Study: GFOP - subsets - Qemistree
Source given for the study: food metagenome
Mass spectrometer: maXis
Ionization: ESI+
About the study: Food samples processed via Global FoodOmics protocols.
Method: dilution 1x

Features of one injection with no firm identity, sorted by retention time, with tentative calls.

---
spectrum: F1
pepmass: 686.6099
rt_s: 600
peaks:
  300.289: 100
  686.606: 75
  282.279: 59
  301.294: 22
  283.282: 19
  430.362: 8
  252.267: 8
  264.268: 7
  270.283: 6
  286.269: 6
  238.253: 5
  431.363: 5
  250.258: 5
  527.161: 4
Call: Tentative formulas, best first: C44H80NO4+, score 0.15. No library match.

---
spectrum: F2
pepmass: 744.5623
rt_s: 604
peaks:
  564.499: 100  # C35H66NO4+
  565.502: 41
  184.072: 21
  275.237: 15  # C19H31O+
  566.505: 8
  292.262: 6  # C19H34NO+
  272.256: 5  # C16H34NO2+
  741.558: 4
  276.241: 4
  280.260: 3
  546.484: 2
  310.270: 2
  293.246: 2
  740.551: 2
  605.553: 2
  257.228: 1
  567.502: 1
  95.082: 1
  547.488: 1
  254.245: 1
  281.264: 1
Call: Ion C41H78NO10+, likely [M+H]+ of C41H77NO10; structure open.

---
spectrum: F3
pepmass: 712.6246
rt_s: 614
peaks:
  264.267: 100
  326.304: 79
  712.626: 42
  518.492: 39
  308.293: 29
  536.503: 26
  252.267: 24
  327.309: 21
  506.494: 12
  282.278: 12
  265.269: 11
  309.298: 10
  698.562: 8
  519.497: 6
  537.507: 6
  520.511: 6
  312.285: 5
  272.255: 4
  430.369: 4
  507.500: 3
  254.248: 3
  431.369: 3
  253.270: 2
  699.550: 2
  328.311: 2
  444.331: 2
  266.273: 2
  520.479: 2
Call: Tentative formulas, best first: C46H82NO4+, score 0.29. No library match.

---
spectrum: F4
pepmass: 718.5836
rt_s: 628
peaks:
  538.519: 100  # C34H68NO3+
  539.523: 38
  556.531: 26
  284.294: 24  # C18H38NO+
  266.284: 15  # C18H36N+
  272.257: 13  # C16H34NO2+
  557.532: 11
  520.507: 9  # C34H66NO2+
  540.528: 7
  285.298: 5
  521.512: 3
  302.304: 3
  267.285: 3
  273.260: 2
  558.538: 2
  254.282: 2
  254.245: 2
  522.520: 1
Call: Likely the lipid HexCer 34:0;O3 (C40H79NO9, [M+H]+).

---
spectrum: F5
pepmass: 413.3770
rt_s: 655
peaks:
  149.130: 100  # C11H17+
  121.099: 63  # C9H13+
  135.116: 58  # C10H15+
  109.100: 57  # C8H13+
  107.084: 46  # C8H11+
  177.162: 45  # C13H21+
  95.084: 43  # C7H11+
  123.116: 37  # C9H15+
  191.178: 29  # C14H23+
  119.084: 28  # C9H11+
  93.069: 26  # C7H9+
  147.115: 24  # C11H15+
  137.130: 22  # C10H17+
  161.130: 21  # C12H17+
  163.144: 20
  413.376: 16  # precursor
  189.162: 16  # C14H21+
  81.068: 15  # C6H9+
  205.192: 14  # C15H25+
  105.069: 14  # C8H9+
  395.371: 11
  150.134: 11
  133.101: 9  # C10H13+
  203.176: 8  # C15H23+
  219.209: 8  # C16H27+
  217.193: 8  # C16H25+
  122.100: 6
  97.101: 6  # C7H13+
  96.086: 6
  145.100: 6  # C11H13+
  110.101: 6
  79.053: 5  # C6H7+
  164.150: 5
  67.053: 5  # C5H7+
  190.171: 5
Call: Ion C29H49O+, likely [M+H]+ of C29H48O; structure open.

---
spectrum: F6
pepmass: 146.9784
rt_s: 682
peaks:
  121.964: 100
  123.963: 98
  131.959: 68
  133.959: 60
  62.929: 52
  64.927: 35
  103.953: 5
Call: Likely inorganic or metal-containing ion.

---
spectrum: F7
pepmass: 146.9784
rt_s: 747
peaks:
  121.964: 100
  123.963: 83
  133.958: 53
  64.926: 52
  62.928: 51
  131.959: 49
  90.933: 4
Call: Likely inorganic or metal-containing ion.

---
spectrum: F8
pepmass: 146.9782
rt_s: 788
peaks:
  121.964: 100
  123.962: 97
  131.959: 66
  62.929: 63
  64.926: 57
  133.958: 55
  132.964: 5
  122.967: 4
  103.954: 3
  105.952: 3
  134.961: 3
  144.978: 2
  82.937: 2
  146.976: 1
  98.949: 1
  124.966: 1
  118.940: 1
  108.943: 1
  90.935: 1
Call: Likely inorganic or metal-containing ion.
